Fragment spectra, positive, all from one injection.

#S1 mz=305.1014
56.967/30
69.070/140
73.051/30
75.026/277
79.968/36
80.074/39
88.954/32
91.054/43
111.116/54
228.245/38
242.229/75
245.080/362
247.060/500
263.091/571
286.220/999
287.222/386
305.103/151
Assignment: Ion formula C16H17O6+; adduct and structure open. It comes off at 10.3 min.

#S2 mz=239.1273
59.049/296 (C3H7O+)
81.070/42 (C6H9+)
82.961/27
89.060/57 (C4H9O2+)
95.085/53 (C7H11+)
103.075/52 (C5H11O2+)
105.033/999 (C7H5O+)
106.037/48
111.044/69 (C6H7O2+)
116.018/33
121.102/57 (C9H13+)
123.080/67 (C8H11O+)
130.159/68
149.060/354 (C9H9O2+)
163.075/684 (C10H11O2+)
163.148/54
164.078/38
198.185/63
Assignment: Tentative composition C13H19O4+. It comes off at 10.3 min.

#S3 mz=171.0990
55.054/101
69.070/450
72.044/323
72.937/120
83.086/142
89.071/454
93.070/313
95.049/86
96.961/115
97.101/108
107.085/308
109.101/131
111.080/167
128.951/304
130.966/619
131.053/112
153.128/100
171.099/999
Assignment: Ion formula C7H16NaO3+; adduct and structure open. Another ion of the same compound would help confirm this. It comes off at 10.2 min.

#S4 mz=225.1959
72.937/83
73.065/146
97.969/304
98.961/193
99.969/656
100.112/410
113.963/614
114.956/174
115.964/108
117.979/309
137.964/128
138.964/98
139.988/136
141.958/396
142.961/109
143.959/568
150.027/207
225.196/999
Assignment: Tentative composition C13H25N2O+. Much of the strong signal is not assigned to this ion. It comes off at 10.4 min.

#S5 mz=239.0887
59.049/343 (C3H7O+)
83.086/22
91.054/26
103.075/49 (C5H11O2+)
105.033/999 (C7H5O+)
119.086/29
123.080/40 (C8H11O+)
137.965/30
149.060/52 (C9H9O2+)
163.075/843 (C10H11O2+)
239.089/244 (precursor)
Assignment: Ion C10H16NaO5+, likely [M+Na]+ of C10H16O5; structure open. Another ion of the same compound would help confirm this. It comes off at 10.2 min.

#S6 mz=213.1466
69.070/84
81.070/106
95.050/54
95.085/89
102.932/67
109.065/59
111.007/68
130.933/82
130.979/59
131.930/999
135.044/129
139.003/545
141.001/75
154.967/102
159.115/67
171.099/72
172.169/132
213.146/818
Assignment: Tentative composition C10H22NaO3+. Another ion of the same compound would help confirm this. Much of the strong signal is not assigned to this ion. It comes off at 10.4 min.

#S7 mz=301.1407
55.018/62 (C3H3O+)
60.061/68
75.026/117
80.048/62
88.009/71
113.059/379 (C6H9O2+)
131.049/87 (C9H7O+)
137.060/809 (C8H9O2+)
149.060/192 (C9H9O2+)
153.055/999 (C8H9O3+)
161.060/85 (C10H9O2+)
167.070/106 (C9H11O3+)
177.055/626 (C10H9O3+)
265.915/82
283.098/181
Assignment: Tentative composition C16H22NaO4+. This scan alone may not settle the call. It comes off at 10.4 min.

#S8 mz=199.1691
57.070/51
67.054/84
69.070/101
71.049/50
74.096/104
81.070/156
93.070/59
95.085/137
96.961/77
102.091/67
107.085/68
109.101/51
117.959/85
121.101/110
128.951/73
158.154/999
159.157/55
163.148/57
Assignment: Ion C12H23O2+, likely [M+H]+ of C12H22O2; structure open. Much of the strong signal is not assigned to this ion. It comes off at 10.2 min.

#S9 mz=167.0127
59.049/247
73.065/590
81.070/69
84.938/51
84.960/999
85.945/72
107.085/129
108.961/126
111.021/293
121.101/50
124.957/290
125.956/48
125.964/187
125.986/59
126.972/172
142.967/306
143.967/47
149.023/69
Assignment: Fragments with one fitting formula: 59.049 C3H7O+. It comes off at 10.3 min.

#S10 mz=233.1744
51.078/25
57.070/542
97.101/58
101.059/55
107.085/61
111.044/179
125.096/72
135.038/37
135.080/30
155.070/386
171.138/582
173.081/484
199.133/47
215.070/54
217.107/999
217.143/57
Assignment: Ion C12H25O4+, likely [M+H]+ of C12H24O4; structure open. Much of the strong signal is not assigned to this ion. It comes off at 10.3 min.

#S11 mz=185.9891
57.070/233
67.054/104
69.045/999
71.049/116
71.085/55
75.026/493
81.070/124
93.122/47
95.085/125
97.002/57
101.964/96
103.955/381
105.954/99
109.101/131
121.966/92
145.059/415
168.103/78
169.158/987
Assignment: Not annotated. It comes off at 10.4 min.

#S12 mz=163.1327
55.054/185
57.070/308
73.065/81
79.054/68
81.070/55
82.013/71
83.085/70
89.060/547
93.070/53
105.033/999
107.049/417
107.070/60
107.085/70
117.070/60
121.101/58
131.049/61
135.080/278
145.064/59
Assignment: Ion C8H19O3+, likely [M+H]+ of C8H18O3; structure open. It comes off at 10.2 min.

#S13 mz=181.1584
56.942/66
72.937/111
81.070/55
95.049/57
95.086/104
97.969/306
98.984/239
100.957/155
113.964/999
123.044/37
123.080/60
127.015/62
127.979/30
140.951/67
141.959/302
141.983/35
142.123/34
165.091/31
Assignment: Ion formula C12H21O+; adduct and structure open. Another ion of the same compound would help confirm this. Much of the strong signal is not assigned to this ion. It comes off at 10.2 min.

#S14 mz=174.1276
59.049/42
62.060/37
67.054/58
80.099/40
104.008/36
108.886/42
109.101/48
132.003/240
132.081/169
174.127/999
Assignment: Ion formula C12H16N+; adduct and structure open. This scan alone may not settle the call. It comes off at 10.2 min.

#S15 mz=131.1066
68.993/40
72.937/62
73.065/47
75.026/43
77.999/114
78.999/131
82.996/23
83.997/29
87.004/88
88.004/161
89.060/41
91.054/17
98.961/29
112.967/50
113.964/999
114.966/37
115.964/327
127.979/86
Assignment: Tentative composition C7H15O2+. Another ion of the same compound would help confirm this. Much of the strong signal is not assigned to this ion. It comes off at 10.2 min.

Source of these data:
Organisms in the study include: Aspergillaceae sp., Meruliaceae sp.
Mass spectrometer: Q Exactive Plus
Preparation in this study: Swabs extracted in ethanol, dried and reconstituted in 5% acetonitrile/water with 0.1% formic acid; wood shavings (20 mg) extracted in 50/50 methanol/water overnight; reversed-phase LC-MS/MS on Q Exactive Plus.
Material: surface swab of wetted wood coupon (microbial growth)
Extract: ethanol swab extract
Method: reverse phase LC-MS/MS, Q Exactive Plus
Dataset: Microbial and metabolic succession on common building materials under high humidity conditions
